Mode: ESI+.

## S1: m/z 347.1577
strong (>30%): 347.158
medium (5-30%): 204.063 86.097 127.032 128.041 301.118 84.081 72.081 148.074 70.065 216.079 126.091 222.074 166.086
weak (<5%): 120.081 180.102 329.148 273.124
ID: Tentative composition C16H24N2NaO5+. Another ion of the same compound would help confirm this. Confidence 0.66. Observed at 2.1 min.

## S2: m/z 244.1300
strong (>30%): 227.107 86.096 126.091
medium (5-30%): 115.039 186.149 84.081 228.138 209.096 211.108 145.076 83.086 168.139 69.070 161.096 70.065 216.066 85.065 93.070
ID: Tentative composition C10H18N3O4+. May be an in-source fragment. Observed at 2.1 min.

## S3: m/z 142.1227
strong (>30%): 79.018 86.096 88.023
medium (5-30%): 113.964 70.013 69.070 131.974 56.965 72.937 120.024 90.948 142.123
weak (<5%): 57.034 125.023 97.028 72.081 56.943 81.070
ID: Assigned ions: 86.096 C5H12N+, 69.070 C5H9+, 57.034 C3H5O+. Tentative composition C8H16NO+. Much of the strong signal is not assigned to this ion. Observed at 2.1 min.

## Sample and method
Source given for the study: environmental samples
MS platform: Q Exactive
Preparation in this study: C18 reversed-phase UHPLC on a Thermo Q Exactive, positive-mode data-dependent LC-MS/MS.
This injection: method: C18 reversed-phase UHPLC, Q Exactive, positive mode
Study: EMP 500 Metabolomics
Repository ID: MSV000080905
